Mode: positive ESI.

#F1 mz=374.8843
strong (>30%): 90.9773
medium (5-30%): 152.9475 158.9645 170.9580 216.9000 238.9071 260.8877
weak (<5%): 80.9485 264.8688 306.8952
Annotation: Likely inorganic or metal-containing ion. Estimated probability 0.80. Retention time: 13.8 min.

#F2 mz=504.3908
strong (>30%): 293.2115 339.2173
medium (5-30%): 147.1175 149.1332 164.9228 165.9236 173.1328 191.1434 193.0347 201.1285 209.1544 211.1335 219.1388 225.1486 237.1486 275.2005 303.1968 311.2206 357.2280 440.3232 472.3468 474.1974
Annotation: The ion is C27H54NO7+. A better scan would help confirm this. Much of the strong signal is not assigned to this ion. Retention time: 10.6 min.

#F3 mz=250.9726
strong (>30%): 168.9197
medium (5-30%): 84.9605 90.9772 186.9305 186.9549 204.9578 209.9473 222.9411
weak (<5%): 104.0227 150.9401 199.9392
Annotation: Likely inorganic or metal-containing ion. Estimated probability 0.65. Retention time: 13.8 min.

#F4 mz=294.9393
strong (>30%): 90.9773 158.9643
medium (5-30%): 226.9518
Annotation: Likely inorganic or metal-containing ion. Estimated probability 0.80. Retention time: 11.4 min.

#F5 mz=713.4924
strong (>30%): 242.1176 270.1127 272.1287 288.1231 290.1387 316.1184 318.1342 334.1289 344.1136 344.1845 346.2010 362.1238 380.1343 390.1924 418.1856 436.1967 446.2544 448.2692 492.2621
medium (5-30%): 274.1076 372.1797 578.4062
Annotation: No confident formula. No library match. Retention time: 10.7 min.

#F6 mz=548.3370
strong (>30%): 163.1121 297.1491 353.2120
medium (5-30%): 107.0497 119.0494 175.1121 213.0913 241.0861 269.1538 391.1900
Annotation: Low-mass fragments fit 163.1121 C11H15O+, 107.0497 C7H7O+. Formula candidates: C34H46NO5+ 0.26; C27H51NO8P+ 0.15. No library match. Retention time: 10.3 min.

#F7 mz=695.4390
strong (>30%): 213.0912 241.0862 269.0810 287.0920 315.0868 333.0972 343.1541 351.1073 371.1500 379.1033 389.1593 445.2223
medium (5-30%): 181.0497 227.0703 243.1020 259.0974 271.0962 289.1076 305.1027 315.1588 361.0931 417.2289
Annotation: No confident formula. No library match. Retention time: 11.0 min.

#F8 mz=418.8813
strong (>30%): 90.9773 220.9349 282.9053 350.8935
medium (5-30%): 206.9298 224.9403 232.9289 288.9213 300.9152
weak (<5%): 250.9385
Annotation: Likely inorganic or metal-containing ion. Estimated probability 0.80. Retention time: 13.8 min.

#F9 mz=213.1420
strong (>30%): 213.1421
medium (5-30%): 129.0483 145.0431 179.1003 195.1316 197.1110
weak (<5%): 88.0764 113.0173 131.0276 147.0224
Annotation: Mass differences fit H2O to 195.1316. No confident formula. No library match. Retention time: 13.7 min.

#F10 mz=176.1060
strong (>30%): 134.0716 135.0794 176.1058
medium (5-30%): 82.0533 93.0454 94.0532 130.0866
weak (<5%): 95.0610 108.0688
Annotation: Low-mass fragments fit 134.0716 C7H8N3+. No confident formula. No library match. Retention time: 12.1 min.

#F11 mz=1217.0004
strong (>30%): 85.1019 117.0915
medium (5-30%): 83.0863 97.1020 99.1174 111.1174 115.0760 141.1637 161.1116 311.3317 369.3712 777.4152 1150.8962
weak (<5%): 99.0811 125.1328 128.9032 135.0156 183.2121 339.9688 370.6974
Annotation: Low-mass fragments fit 141.1637 C10H21+, 117.0915 C6H13O2+, 115.0760 C6H11O2+, 111.1174 C8H15+, 99.1174 C7H15+, 97.1020 C7H13+, 85.1019 C6H13+, 83.0863 C6H11+. No confident formula. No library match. Retention time: 11.3 min.

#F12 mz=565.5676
strong (>30%): 281.2954 [C18H37N2+] 282.2795 [C18H36NO+] 310.3108 [C20H40NO+]
medium (5-30%): 299.3062 [C18H39N2O+] 309.3268 [C20H41N2+] 327.3375 [C20H43N2O+] 565.5672 [C36H73N2O2+ (precursor)]
Annotation: [M+H]+ of C36H72N2O2; a weak lead is N-[2-(hexadecanoylamino)ethyl]octadecanamide, CCCCCCCCCCCCCCCCCC(=O)NCCNC(=O)CCCCCCCCCCCCCCC or something close to it. Estimated probability 0.52. Retention time: 10.7 min.
Ranked candidates for C36H72N2O2 [M+H]+: N-[2-(hexadecanoylamino)ethyl]octadecanamide, CCCCCCCCCCCCCCCCCC(=O)NCCNC(=O)CCCCCCCCCCCCCCC, p=43%; none of these, p=57%

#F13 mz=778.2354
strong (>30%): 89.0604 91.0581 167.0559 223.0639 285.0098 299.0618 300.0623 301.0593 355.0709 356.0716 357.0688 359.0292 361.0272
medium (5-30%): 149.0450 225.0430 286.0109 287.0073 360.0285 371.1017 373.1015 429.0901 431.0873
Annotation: Likely siloxane background ion. Estimated probability 0.95. Retention time: 11.2 min.

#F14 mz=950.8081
strong (>30%): 81.0706 [C6H9+] 95.0862 [C7H11+] 109.1017 [C8H13+] 599.5045 879.7454 [C57H99O6+ (H9NO3 lost)]
medium (5-30%): 79.0551 [C6H7+] 83.0863 [C6H11+] 91.0549 [C7H7+] 93.0706 [C7H9+] 97.1018 [C7H13+] 105.0706 [C8H9+] 107.0862 [C8H11+] 119.0857 [C9H11+] 121.1016 [C9H13+] 123.1173 [C9H15+] 133.1012 [C10H13+] 135.1171 [C10H15+] 147.1172 [C11H15+] 149.1327 [C11H17+] 163.1485 [C12H19+] 337.2751 [C21H37O3+] 617.5112
Annotation: Ion formula probably C57H108NO9+. Estimated probability 0.75. Retention time: 13.3 min.

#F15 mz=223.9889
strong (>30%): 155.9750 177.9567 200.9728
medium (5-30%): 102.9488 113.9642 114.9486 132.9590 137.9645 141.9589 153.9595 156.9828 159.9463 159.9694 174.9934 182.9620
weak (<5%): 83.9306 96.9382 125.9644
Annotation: Likely inorganic or metal-containing ion. Estimated probability 0.80. Retention time: 15.0 min.

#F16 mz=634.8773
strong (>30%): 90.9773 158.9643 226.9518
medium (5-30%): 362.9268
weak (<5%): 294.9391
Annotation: Likely inorganic or metal-containing ion. Estimated probability 0.80. Retention time: 13.7 min.

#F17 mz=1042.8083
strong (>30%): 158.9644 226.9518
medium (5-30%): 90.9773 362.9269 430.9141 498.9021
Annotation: Probably not a sample metabolite as such: salt cluster ion, C15H11O26F6Na14+. Estimated probability 0.90. Retention time: 12.9 min.

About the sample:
Sample origin: Mus musculus
Acquired on: Q Exactive
Preparation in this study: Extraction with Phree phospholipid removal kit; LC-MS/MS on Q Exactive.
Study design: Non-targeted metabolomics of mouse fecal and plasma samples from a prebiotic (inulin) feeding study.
Sample metadata: material: plasma; extract: Phree phospholipid removal kit; treatment: inulin prebiotic
Title: Plasma and Fecal Samples
Tags: metabolomics, plasma
Accession: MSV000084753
